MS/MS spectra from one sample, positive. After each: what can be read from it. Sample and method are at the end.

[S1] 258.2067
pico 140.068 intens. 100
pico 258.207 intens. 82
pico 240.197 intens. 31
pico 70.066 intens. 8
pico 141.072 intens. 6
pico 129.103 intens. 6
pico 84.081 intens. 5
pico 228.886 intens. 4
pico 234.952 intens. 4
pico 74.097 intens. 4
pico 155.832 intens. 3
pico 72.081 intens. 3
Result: Ion C14H28NO3+, likely [M+H]+ of C14H27NO3; structure open. RT = 2.6 min

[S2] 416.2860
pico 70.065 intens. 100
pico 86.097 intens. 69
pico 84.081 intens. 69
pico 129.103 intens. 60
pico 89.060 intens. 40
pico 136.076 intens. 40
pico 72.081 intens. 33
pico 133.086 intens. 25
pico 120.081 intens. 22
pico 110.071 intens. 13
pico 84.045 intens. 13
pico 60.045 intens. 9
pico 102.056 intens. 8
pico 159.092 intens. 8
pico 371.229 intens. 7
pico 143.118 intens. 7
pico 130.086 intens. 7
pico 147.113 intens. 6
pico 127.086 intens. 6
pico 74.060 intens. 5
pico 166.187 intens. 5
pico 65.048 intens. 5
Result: Best ion formula, uncertain: C18H42NO9+. Likely class: Organooxygen compounds. A better scan would help confirm this. Confidence 0.82. RT = 2.5 min.
Peak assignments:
- 89.060 C4H9O2+
- 133.086 C6H13O3+
- 371.229 C16H35O9+ (loss of C2H7N)

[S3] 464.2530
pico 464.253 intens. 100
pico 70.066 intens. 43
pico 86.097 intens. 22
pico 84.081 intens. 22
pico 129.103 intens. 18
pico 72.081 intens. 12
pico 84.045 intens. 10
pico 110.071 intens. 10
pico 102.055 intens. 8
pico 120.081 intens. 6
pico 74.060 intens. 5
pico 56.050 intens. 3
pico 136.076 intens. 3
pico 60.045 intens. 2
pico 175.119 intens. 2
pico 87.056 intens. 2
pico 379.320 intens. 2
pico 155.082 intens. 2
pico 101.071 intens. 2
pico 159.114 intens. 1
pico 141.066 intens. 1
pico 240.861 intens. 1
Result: Ion C25H35N3NaO4+, likely [M+Na]+ of C25H35N3O4; structure open. This ion alone may not settle the call. Confidence 0.73. RT = 2.7 min.
Peak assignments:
- 56.050 C3H6N+
- 60.045 C2H6NO+
- 70.066 C4H8N+
- 72.081 C4H10N+
- 74.060 C3H8NO+
- 84.045 C4H6NO+
- 84.081 C5H10N+
- 86.097 C5H12N+
- 87.056 C3H7N2O+
- 102.055 C4H8NO2+
- 110.071 C5H8N3+
- 120.081 C8H10N+
- 129.103 C6H13N2O+
- 136.076 C8H10NO+
- 464.253 C25H35N3NaO4+ (precursor)

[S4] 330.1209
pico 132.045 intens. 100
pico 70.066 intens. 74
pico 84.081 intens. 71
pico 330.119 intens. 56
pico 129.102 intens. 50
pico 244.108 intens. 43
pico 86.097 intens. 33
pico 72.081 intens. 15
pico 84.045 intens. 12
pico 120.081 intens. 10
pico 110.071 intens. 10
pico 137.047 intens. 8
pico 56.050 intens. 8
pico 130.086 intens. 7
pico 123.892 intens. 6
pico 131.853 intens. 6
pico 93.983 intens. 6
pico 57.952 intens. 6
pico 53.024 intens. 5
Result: Fragments with one fitting formula: 120.081 C8H10N+, 110.071 C5H8N3+, 86.097 C5H12N+, 84.081 C5H10N+, 84.045 C4H6NO+, 72.081 C4H10N+, 70.066 C4H8N+, 56.050 C3H6N+. Possible markers: 86.097 (leucine or isoleucine immonium), 84.081 (lysine or pipecolate immonium), 70.066 (proline immonium). No confident formula. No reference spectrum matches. RT = 2.1 min

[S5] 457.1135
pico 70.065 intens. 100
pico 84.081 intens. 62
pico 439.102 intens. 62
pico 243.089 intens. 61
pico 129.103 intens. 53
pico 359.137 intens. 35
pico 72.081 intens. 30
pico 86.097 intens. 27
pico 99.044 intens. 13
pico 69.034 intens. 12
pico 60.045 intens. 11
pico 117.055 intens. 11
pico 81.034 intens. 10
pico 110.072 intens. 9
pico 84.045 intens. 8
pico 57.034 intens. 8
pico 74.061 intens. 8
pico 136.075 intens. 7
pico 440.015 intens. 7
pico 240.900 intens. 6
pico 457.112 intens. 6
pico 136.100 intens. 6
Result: [M+H]+ of C17H21N4O9P; best candidate, uncertain: flavin mononucleotide, Cc1cc2nc3c(O)nc(=O)nc-3n(CC(O)C(O)C(O)COP(=O)(O)O)c2cc1C. Likely class: Pteridines and derivatives. Confidence 0.60. RT = 2.2 min.
Peak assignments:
- 57.034 C3H5O+
- 60.045 C2H6NO+
- 69.034 C4H5O+
- 70.065 C4H8N+
- 72.081 C4H10N+
- 74.061 C3H8NO+
- 81.034 C5H5O+
- 84.045 C4H6NO+
- 84.081 C5H10N+
- 86.097 C5H12N+
- 99.044 C5H7O2+
- 110.072 C5H8N3+
- 117.055 C5H9O3+
- 129.103 C6H13N2O+
- 136.075 C8H10NO+
- 359.137 C17H19N4O5+ (loss of H3PO4)
- 439.102 C17H20N4O8P+ (loss of H2O)
- 457.112 C17H22N4O9P+ (precursor)
Ranked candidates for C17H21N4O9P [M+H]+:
- flavin mononucleotide, Cc1cc2nc3c(O)nc(=O)nc-3n(CC(O)C(O)C(O)COP(=O)(O)O)c2cc1C, p=0.60
- Cc1cc2nc3c(=O)[nH]c(=O)nc-3n(CC(O)C(OP(=O)(O)O)C(O)CO)c2cc1C, p=0.14
- Cc1cc2nc3c(=O)[nH]c(=O)nc-3n(CC(O)C(O)C(CO)OP(=O)(O)O)c2cc1C, p=0.09
- Cc1ccc2c(nc3c(=O)[nH]c(=O)nc-3n2CC(O)C(O)C(O)COP(=O)(O)O)c1C, p=0.06
- Cc1cc2nc3c(=O)n(P(=O)(O)O)c(=O)nc-3n(CC(O)C(O)C(O)CO)c2cc1C, p=0.05
- other, p=0.06

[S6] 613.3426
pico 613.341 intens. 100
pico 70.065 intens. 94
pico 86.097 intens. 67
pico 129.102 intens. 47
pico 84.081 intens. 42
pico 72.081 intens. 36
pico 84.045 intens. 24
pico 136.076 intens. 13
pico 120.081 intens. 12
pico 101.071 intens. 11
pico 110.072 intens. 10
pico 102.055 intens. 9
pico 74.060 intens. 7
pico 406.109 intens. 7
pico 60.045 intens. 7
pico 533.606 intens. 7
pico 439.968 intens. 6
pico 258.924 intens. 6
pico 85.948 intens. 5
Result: Candidate ion formulas, none certain: C41H45N2O3+ 0.75. Top candidate: [M+H]+ of C41H44N2O3. If C41H45N2O3+: assigned ions: 136.076 C8H10NO+, 129.102 C6H13N2O+, 120.081 C8H10N+, 102.055 C4H8NO2+, 101.071 C4H9N2O+, 86.097 C5H12N+, 84.081 C5H10N+, 84.045 C4H6NO+, 74.060 C3H8NO+, 72.081 C4H10N+, 70.065 C4H8N+, 60.045 C2H6NO+. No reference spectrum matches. RT = 3.0 min

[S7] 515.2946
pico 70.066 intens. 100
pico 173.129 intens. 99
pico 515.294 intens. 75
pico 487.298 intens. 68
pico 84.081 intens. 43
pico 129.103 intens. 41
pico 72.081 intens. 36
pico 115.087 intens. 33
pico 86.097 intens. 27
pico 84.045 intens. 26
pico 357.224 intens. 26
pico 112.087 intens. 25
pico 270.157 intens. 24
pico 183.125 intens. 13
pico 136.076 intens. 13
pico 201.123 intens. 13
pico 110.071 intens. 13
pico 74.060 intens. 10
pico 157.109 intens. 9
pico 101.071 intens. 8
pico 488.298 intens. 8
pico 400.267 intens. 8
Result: Best ion formula, uncertain: C21H39N8O7+. This ion alone may not settle the call. Confidence 0.62. RT = 2.3 min.
Peak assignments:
- 70.066 C4H8N+
- 72.081 C4H10N+
- 74.060 C3H8NO+
- 84.045 C4H6NO+
- 84.081 C5H10N+
- 86.097 C5H12N+
- 101.071 C4H9N2O+
- 110.071 C5H8N3+
- 112.087 C5H10N3+
- 115.087 C5H11N2O+
- 129.103 C6H13N2O+
- 136.076 C8H10NO+
- 157.109 C6H13N4O+
- 173.129 C8H17N2O2+
- 201.123 C9H17N2O3+
- 270.157 C11H20N5O3+
- 357.224 C15H29N6O4+
- 400.267 C17H34N7O4+
- 487.298 C20H39N8O6+ (loss of CO)
- 515.294 C21H39N8O7+ (precursor)

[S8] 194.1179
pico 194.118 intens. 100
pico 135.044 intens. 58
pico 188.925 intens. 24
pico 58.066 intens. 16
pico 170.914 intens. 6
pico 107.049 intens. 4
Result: Tentatively (4-carboxyphenyl)methyl-trimethylazanium, C[N+](C)(C)Cc1ccc(C(=O)O)cc1 or a related isomer (C11H16NO2, [M]+). Likely class: Benzene and substituted derivatives. Confidence 0.52. RT = 1.8 min.
Peak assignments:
- 58.066 C3H8N+
- 107.049 C7H7O+ (loss of C4H9NO)
- 135.044 C8H7O2+ (loss of C3H9N)
- 194.118 C11H16NO2+ (precursor)
Ranked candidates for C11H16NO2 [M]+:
- (4-carboxyphenyl)methyl-trimethylazanium, C[N+](C)(C)Cc1ccc(C(=O)O)cc1, p=0.43
- (3-carboxyphenyl)methyl-trimethylazanium, C[N+](C)(C)Cc1cccc(C(=O)O)c1, p=0.03
- other, p=0.54

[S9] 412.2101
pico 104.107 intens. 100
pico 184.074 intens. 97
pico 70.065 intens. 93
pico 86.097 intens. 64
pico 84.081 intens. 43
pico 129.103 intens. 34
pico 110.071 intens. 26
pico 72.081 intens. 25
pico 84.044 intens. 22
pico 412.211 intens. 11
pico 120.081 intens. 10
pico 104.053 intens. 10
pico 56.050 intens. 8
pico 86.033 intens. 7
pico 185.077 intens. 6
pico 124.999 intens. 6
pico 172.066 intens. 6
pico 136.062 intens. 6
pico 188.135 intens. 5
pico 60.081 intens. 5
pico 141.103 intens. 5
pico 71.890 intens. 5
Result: Best ion formula, uncertain: C17H35NO8P+. Confidence 0.53. RT = 2.7 min.
Peak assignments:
- 56.050 C3H6N+
- 60.081 C3H10N+
- 70.065 C4H8N+
- 72.081 C4H10N+
- 84.044 C4H6NO+
- 84.081 C5H10N+
- 86.097 C5H12N+
- 104.107 C5H14NO+
- 120.081 C8H10N+
- 124.999 C2H6O4P+
- 184.074 C5H15NO4P+
- 412.211 C17H35NO8P+ (precursor)

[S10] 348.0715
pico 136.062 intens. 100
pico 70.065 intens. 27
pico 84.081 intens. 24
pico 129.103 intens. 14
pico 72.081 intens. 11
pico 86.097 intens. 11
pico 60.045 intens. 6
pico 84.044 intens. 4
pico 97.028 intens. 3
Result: [M+H]+ of C10H14N5O7P; probably adenosine 5'-monophosphate, Nc1ncnc2c1ncn2C1OC(COP(=O)(O)O)C(O)C1O or a near isomer. Likely class: Purine nucleotides. Confidence 0.88. RT = 2.3 min.
Peak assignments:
- 60.045 C2H6NO+
- 70.065 C4H8N+
- 72.081 C4H10N+
- 84.081 C5H10N+
- 86.097 C5H12N+
- 129.103 C6H13N2O+
- 136.062 C5H6N5+
Ranked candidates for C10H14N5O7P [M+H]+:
- adenosine 5'-monophosphate, Nc1ncnc2c1ncn2C1OC(COP(=O)(O)O)C(O)C1O, p=0.39
- 2'-Adenylic acid, Nc1ncnc2c1ncn2C1OC(CO)C(O)C1OP(=O)(O)O, p=0.03
- other, p=0.58

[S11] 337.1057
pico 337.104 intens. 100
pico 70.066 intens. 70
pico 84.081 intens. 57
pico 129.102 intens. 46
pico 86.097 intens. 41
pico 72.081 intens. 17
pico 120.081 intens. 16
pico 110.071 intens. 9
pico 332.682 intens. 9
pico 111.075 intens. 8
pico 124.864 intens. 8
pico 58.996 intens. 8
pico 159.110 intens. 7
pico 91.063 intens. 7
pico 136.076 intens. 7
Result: Fragments with one fitting formula: 136.076 C8H10NO+, 129.102 C6H13N2O+, 120.081 C8H10N+, 110.071 C5H8N3+, 86.097 C5H12N+, 84.081 C5H10N+, 72.081 C4H10N+, 70.066 C4H8N+. Possible markers: 120.081 (phenylalanine immonium), 86.097 (leucine or isoleucine immonium), 84.081 (lysine or pipecolate immonium). No confident formula. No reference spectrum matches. RT = 2.7 min

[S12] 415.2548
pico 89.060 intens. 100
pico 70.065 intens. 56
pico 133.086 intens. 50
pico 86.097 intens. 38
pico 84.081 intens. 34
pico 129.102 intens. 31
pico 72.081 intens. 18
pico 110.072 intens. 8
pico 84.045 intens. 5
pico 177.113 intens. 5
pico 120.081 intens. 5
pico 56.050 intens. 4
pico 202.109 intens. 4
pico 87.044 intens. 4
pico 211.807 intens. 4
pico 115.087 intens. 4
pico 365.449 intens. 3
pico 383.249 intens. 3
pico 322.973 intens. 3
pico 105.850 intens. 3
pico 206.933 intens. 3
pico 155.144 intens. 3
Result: Fragments with one fitting formula: 133.086 C6H13O3+, 120.081 C8H10N+, 89.060 C4H9O2+, 86.097 C5H12N+, 84.081 C5H10N+, 84.045 C4H6NO+, 72.081 C4H10N+, 70.065 C4H8N+. Possible markers: 133.086 (polyethylene glycol unit), 89.060 (polyethylene glycol unit), 86.097 (leucine or isoleucine immonium). Candidate ion formulas, none certain: C19H35N4O6+ 0.15. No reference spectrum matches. RT = 2.6 min

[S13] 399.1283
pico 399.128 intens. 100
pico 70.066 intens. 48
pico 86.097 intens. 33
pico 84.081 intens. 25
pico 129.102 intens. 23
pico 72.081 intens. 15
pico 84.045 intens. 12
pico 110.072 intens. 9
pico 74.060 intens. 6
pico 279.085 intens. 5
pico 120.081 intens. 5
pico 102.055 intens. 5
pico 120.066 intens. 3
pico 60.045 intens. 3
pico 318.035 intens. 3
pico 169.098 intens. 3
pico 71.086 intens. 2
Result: Likely Riboflavin, Cc1cc2nc3c(=O)[nH]c(=O)nc-3n(CC(O)C(O)C(O)CO)c2cc1C (C17H20N4O6, [M+Na]+). Likely class: Pteridines and derivatives. Confidence 0.82. RT = 2.5 min.
Peak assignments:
- 60.045 C2H6NO+
- 70.066 C4H8N+
- 71.086 C5H11+
- 72.081 C4H10N+
- 74.060 C3H8NO+
- 84.045 C4H6NO+
- 84.081 C5H10N+
- 86.097 C5H12N+
- 102.055 C4H8NO2+
- 110.072 C5H8N3+
- 120.066 C4H10NO3+
- 120.081 C8H10N+
- 129.102 C6H13N2O+
- 169.098 C8H13N2O2+
- 399.128 C17H20N4NaO6+ (precursor)
Ranked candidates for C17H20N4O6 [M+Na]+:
- Riboflavin, Cc1cc2nc3c(=O)[nH]c(=O)nc-3n(CC(O)C(O)C(O)CO)c2cc1C, p=0.82
- other, p=0.18

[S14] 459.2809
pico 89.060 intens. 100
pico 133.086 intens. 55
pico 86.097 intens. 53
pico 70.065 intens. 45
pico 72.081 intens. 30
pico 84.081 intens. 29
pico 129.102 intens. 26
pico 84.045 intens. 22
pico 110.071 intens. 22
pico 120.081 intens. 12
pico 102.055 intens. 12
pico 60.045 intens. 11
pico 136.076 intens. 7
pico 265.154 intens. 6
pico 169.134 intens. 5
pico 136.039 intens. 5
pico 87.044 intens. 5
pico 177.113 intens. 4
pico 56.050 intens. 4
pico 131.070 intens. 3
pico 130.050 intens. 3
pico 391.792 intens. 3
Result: Ion C21H39N4O7+, likely [M+H]+ of C21H38N4O7; structure open. A better scan would help confirm this. Confidence 0.86. RT = 2.7 min.
Peak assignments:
- 56.050 C3H6N+
- 60.045 C2H6NO+
- 70.065 C4H8N+
- 72.081 C4H10N+
- 84.045 C4H6NO+
- 84.081 C5H10N+
- 86.097 C5H12N+
- 87.044 C4H7O2+
- 89.060 C4H9O2+
- 102.055 C4H8NO2+
- 110.071 C5H8N3+
- 120.081 C8H10N+
- 129.102 C6H13N2O+
- 133.086 C6H13O3+
- 136.039 C7H6NO2+
- 136.076 C8H10NO+
- 169.134 C9H17N2O+
- 265.154 C14H21N2O3+

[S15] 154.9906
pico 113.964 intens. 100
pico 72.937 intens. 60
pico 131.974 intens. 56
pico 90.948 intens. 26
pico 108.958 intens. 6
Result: Likely inorganic or metal-containing ion. Confidence 0.80. RT = 2.3 min

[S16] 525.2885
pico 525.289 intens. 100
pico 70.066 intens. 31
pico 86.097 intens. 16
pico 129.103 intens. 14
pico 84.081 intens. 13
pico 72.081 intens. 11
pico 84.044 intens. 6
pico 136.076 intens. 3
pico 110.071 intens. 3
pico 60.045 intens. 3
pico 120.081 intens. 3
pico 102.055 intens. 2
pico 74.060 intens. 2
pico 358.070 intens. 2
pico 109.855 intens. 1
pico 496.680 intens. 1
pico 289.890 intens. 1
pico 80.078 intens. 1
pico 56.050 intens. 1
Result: Fragments with one fitting formula: 136.076 C8H10NO+, 129.103 C6H13N2O+, 120.081 C8H10N+, 110.071 C5H8N3+, 102.055 C4H8NO2+, 86.097 C5H12N+, 84.081 C5H10N+, 84.044 C4H6NO+, 74.060 C3H8NO+, 72.081 C4H10N+, 70.066 C4H8N+, 60.045 C2H6NO+. Possible markers: 86.097 (leucine or isoleucine immonium), 84.081 (lysine or pipecolate immonium), 84.044 (glutamate or glutamine fragment). No confident formula. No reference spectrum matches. RT = 2.8 min

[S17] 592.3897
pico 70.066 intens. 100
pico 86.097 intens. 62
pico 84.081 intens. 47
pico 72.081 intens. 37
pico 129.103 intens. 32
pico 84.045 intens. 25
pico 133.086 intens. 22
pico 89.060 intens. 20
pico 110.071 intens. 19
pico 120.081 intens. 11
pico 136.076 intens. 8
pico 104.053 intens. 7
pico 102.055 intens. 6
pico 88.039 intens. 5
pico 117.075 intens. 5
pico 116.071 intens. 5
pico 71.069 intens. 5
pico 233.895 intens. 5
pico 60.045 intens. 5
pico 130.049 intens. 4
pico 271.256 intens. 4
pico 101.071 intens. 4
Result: Best ion formula, uncertain: C26H58NO13+. Likely class: Organooxygen compounds. A better scan would help confirm this. Confidence 0.86. RT = 2.9 min.
Peak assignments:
- 89.060 C4H9O2+
- 133.086 C6H13O3+

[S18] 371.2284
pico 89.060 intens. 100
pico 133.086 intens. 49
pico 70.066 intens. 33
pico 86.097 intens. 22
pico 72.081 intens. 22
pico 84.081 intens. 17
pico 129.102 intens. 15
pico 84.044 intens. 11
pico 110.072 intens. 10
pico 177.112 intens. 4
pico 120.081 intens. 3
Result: Fragments with one fitting formula: 133.086 C6H13O3+, 129.102 C6H13N2O+, 89.060 C4H9O2+, 86.097 C5H12N+, 84.081 C5H10N+, 84.044 C4H6NO+, 72.081 C4H10N+, 70.066 C4H8N+. Possible markers: 133.086 (polyethylene glycol unit), 89.060 (polyethylene glycol unit), 86.097 (leucine or isoleucine immonium). Candidate ion formulas, none certain: C17H31N4O5+ 0.13. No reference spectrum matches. RT = 2.5 min

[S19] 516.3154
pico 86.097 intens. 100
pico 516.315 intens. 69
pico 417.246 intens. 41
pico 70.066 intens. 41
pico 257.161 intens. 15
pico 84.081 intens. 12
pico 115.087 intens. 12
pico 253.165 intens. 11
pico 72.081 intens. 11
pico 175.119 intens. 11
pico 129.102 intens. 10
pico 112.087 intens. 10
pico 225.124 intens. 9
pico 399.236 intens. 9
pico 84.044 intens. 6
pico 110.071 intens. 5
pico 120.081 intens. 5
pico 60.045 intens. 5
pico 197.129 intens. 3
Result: Ion C22H42N7O7+, likely [M+H]+ of C22H41N7O7; structure open. Confidence 0.83. RT = 2.7 min.
Peak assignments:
- 60.045 C2H6NO+
- 70.066 C4H8N+
- 72.081 C4H10N+
- 84.044 C4H6NO+
- 84.081 C5H10N+
- 86.097 C5H12N+
- 110.071 C5H8N3+
- 112.087 C5H10N3+
- 115.087 C5H11N2O+
- 120.081 C8H10N+
- 129.102 C6H13N2O+
- 175.119 C6H15N4O2+
- 225.124 C11H17N2O3+
- 257.161 C11H21N4O3+
- 399.236 C17H31N6O5+
- 417.246 C17H33N6O6+ (loss of C5H9NO)
- 516.315 C22H42N7O7+ (precursor)

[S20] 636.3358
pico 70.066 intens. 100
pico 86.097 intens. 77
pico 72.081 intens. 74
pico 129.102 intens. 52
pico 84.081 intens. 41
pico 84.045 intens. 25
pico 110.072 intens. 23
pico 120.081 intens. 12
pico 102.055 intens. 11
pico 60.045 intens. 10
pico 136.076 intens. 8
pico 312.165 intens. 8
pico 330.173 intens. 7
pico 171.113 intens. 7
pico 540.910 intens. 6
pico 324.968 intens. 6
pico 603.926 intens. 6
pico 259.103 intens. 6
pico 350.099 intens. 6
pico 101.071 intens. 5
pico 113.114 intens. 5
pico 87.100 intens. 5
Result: Best ion formula, uncertain: C29H46N7O9+. This ion alone may not settle the call. Confidence 0.59. RT = 2.9 min.
Peak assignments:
- 60.045 C2H6NO+
- 70.066 C4H8N+
- 72.081 C4H10N+
- 84.045 C4H6NO+
- 84.081 C5H10N+
- 86.097 C5H12N+
- 101.071 C4H9N2O+
- 102.055 C4H8NO2+
- 110.072 C5H8N3+
- 120.081 C8H10N+
- 129.102 C6H13N2O+
- 136.076 C8H10NO+
- 171.113 C8H15N2O2+
- 312.165 C12H26NO8+
- 350.099 C15H16N3O7+

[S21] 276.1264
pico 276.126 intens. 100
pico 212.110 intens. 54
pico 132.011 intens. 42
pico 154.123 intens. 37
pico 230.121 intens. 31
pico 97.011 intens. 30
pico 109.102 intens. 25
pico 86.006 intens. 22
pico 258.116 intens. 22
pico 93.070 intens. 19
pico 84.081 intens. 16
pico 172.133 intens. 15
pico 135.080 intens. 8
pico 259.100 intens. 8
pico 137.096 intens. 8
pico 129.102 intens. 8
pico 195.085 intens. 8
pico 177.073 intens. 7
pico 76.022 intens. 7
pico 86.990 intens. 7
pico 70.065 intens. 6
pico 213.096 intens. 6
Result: [M+H]+ of C12H21NO4S; best candidate, uncertain: 2-(7-carboxyheptyl)-1,3-thiazolidine-4-carboxylic acid, O=C(O)CCCCCCCC1NC(C(=O)O)CS1. Likely class: Carboxylic acids and derivatives. Confidence 0.66. RT = 2.8 min.
Peak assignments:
- 70.065 C4H8N+
- 76.022 C2H6NS+
- 84.081 C5H10N+
- 86.006 C3H4NS+
- 86.990 C3H3OS+
- 93.070 C7H9+
- 97.011 C5H5S+
- 109.102 C8H13+
- 132.011 C4H6NO2S+
- 135.080 C9H11O+
- 137.096 C9H13O+
- 154.123 C9H16NO+
- 172.133 C9H18NO2+
- 177.073 C11H13S+ (loss of CH9NO4)
- 195.085 C11H15OS+ (loss of CH7NO3)
- 212.110 C11H18NOS+ (loss of CH2O2 + H2O)
- 230.121 C11H20NO2S+ (loss of CH2O2)
- 258.116 C12H20NO3S+ (loss of H2O)
- 259.100 C12H19O4S+ (loss of NH3)
- 276.126 C12H22NO4S+ (precursor)
Ranked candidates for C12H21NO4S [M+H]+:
- 2-(7-carboxyheptyl)-1,3-thiazolidine-4-carboxylic acid, O=C(O)CCCCCCCC1NC(C(=O)O)CS1, p=0.66
- other, p=0.34

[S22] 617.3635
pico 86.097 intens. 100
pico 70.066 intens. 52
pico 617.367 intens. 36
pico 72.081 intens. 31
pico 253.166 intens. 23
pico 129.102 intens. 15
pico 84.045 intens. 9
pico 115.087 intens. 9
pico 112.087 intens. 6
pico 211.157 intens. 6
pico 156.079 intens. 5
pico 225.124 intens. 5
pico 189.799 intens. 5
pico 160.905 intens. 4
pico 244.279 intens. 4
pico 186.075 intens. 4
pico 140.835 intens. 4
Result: Best ion formula, uncertain: C26H49N8O9+. Confidence 0.79. RT = 2.5 min.
Peak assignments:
- 70.066 C4H8N+
- 72.081 C4H10N+
- 84.045 C4H6NO+
- 86.097 C5H12N+
- 112.087 C5H10N3+
- 115.087 C5H11N2O+
- 129.102 C6H13N2O+
- 225.124 C11H17N2O3+
- 253.166 C12H21N4O2+
- 617.367 C26H49N8O9+ (precursor)

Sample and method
Source: Mus musculus
Acquired on: Q Exactive
Preparation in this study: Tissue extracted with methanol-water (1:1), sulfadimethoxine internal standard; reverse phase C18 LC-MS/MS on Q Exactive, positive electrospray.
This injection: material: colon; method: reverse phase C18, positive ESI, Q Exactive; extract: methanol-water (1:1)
Study: ABX 3D Mouse Plates 1-16
Keywords: 3DMouse
